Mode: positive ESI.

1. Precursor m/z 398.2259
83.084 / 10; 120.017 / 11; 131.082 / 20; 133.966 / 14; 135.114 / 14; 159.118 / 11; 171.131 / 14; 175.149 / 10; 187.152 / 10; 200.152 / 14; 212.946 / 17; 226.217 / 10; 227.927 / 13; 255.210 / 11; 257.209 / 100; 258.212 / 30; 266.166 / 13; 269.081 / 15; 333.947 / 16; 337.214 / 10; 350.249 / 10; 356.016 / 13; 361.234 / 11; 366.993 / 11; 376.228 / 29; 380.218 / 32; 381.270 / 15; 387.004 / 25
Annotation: By mass alone: 83.084 C6H11+. Candidate ion formulas, none certain: C19H32N3O6+ (35% of fragment height). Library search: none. tR 284 s.

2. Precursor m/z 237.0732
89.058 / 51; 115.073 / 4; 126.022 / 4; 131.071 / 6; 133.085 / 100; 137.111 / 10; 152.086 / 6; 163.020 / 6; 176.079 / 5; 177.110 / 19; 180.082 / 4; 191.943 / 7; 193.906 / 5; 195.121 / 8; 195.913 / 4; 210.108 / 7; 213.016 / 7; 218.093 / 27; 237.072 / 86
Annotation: Likely formula C10H14O5 ([M+Na]+, ion C10H14NaO5+). Another ion of the same compound would help confirm this. tR 115 s.

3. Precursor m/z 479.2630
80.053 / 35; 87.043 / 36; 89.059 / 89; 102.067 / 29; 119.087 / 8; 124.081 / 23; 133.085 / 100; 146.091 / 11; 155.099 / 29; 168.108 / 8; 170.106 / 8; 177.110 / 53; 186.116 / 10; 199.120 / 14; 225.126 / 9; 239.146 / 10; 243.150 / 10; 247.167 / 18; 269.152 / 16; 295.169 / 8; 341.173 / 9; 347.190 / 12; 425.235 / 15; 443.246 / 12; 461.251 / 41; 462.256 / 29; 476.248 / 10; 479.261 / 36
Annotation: Neutral losses: H2O to 461.251. Composition C26H39O8+; not identified further. This scan alone may not settle the call. tR 226 s.

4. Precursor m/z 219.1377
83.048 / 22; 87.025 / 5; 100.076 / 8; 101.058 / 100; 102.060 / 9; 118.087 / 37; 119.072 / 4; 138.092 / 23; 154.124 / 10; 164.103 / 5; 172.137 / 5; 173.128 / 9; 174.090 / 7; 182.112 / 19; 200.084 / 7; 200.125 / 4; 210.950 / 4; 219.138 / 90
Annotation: No confident formula. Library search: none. tR 31 s.

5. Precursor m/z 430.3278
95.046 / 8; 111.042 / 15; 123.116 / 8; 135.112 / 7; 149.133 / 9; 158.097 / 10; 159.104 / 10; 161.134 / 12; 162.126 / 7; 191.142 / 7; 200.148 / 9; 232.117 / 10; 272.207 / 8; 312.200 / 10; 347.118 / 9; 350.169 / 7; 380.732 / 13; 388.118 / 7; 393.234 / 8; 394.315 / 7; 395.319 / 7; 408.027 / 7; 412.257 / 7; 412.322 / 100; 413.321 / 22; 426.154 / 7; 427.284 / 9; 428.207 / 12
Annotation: By mass alone: 149.133 C11H17+, 135.112 C5H15N2O2+, 123.116 C9H15+. No confident formula. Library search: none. tR 272 s.

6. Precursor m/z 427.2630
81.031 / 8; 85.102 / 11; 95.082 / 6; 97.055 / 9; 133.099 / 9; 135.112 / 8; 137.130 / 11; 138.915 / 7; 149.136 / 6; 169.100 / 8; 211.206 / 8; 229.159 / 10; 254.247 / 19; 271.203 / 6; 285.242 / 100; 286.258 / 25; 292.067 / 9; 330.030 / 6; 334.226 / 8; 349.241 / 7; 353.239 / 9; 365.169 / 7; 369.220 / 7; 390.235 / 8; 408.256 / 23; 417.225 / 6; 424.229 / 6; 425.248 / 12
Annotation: By mass alone: 169.100 C13H13+, 135.112 C5H15N2O2+, 85.102 C6H13+. Candidate ion formulas, none certain: C22H39N2O4S+ (61% of fragment height). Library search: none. tR 317 s.

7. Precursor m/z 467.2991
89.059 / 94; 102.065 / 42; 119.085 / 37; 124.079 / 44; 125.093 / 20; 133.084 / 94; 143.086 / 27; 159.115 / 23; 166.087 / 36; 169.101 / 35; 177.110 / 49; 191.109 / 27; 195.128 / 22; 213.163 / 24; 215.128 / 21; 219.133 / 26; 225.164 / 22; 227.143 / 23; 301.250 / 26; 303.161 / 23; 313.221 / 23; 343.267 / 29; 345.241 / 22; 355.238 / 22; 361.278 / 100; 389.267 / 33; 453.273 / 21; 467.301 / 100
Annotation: Ion formula probably C26H43O7+. This scan alone may not settle the call. tR 225 s.

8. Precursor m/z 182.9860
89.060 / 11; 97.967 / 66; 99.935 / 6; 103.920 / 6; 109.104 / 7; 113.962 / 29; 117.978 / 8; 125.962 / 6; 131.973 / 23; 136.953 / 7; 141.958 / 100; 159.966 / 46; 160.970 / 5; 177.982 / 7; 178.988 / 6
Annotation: Likely inorganic or metal-containing ion. tR 98 s.

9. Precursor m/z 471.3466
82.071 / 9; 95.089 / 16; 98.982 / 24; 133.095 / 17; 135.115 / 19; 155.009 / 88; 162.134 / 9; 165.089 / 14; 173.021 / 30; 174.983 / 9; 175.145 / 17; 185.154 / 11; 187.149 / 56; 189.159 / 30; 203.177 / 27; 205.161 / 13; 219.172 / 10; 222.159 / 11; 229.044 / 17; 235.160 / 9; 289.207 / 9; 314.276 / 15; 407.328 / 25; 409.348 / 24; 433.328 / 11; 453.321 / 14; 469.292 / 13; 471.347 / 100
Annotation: Neutral losses: CH2O2 + H2O to 407.328. Composition C30H47O4+; not identified further. Some main peaks are unassigned, so the spectrum may be mixed. tR 346 s.

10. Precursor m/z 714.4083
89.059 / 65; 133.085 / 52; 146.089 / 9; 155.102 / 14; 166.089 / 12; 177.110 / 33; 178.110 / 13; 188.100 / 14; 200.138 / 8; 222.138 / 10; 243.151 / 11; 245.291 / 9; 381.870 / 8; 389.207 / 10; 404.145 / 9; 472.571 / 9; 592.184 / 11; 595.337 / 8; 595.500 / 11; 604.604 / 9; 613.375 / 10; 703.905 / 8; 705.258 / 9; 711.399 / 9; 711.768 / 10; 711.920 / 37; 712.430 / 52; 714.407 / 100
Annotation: By mass alone: 89.059 C4H9O2+. No confident formula. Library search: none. tR 225 s.

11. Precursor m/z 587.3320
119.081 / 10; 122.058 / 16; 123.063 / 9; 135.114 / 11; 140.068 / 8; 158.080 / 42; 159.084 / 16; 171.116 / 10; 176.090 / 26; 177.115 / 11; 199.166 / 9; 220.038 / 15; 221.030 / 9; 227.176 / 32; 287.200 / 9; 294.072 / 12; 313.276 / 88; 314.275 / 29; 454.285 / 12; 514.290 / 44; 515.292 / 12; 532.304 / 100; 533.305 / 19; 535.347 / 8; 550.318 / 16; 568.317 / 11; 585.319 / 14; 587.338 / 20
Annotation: By mass alone: 119.081 C4H11N2O2+. No confident formula. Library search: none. tR 344 s.

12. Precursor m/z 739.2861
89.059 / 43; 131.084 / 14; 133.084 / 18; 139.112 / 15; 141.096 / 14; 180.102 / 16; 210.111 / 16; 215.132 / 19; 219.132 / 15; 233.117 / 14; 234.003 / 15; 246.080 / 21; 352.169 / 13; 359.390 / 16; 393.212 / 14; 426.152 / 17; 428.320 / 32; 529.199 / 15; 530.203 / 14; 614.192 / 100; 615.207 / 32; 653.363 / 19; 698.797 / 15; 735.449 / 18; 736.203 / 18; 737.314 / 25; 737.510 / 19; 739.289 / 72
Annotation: By mass alone: 139.112 C9H15O+, 89.059 C4H9O2+. No confident formula. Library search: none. tR 239 s.

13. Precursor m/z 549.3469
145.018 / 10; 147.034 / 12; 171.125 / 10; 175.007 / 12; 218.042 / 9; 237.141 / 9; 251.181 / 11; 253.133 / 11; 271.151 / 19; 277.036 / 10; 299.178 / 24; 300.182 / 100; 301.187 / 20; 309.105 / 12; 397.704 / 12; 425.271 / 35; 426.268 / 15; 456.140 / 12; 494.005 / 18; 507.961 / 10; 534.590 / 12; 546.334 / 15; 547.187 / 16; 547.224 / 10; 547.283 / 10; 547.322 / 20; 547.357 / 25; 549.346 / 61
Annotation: Ion formula probably C32H45N4O4+. This scan alone may not settle the call. tR 251 s.

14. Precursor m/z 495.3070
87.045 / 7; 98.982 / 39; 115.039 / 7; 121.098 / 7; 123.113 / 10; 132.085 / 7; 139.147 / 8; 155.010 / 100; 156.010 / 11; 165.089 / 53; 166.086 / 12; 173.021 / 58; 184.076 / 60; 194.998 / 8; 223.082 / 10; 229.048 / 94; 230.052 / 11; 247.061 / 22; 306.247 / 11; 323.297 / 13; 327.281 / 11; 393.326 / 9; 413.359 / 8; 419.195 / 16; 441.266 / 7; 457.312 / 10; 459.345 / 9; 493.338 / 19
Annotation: By mass alone: 139.147 C10H19+, 115.039 C5H7O3+. No confident formula. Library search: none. tR 347 s.

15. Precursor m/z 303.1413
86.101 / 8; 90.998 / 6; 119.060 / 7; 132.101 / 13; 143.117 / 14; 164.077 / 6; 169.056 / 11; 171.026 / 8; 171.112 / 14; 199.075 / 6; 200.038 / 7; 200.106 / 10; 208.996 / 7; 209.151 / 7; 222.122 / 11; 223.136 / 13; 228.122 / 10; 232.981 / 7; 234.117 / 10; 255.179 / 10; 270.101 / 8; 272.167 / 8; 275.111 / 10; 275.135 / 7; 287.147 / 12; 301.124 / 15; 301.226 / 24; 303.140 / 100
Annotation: Neutral losses: C2H4 to 275.111. Ion formula probably C12H24NaO7+. Another ion of the same compound would help confirm this. tR 162 s.

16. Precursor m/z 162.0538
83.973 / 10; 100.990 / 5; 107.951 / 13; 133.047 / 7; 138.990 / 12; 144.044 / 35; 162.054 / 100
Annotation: Neutral losses: H2O to 144.044. Ion formula probably C9H8NO2+. This scan alone may not settle the call. tR 63 s.

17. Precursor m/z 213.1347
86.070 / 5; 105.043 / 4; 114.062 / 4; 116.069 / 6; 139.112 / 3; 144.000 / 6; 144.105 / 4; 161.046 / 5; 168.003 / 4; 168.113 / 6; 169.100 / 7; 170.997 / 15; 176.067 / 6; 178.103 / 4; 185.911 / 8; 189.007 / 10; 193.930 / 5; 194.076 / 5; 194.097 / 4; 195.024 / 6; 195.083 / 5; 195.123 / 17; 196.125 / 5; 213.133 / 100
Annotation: Neutral losses: H2O to 195.123, CH3NO to 168.113. Ion formula probably C9H17N4O2+. The call may need more than this one scan. tR 35 s.

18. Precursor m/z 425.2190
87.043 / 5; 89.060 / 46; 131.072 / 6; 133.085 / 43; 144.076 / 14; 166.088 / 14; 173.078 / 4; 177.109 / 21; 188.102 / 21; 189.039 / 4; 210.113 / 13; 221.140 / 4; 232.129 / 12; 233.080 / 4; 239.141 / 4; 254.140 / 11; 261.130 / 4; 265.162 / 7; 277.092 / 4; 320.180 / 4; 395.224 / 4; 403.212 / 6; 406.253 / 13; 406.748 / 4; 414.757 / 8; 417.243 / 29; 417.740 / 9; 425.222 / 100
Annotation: By mass alone: 144.076 C5H10N3O2+, 89.060 C4H9O2+, 87.043 C4H7O2+. No confident formula. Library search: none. tR 197 s.

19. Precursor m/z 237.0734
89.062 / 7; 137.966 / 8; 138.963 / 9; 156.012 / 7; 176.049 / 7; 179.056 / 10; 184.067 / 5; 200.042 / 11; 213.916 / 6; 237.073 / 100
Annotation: Ion formula probably C10H14NaO5+. Another ion of the same compound would help confirm this. tR 143 s.

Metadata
Organism or sample type: Homo sapiens
Mass spectrometer: maXis
Study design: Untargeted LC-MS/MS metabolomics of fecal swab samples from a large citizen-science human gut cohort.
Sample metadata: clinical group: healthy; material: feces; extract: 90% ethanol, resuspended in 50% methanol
Study: AmericanGut3K dataset
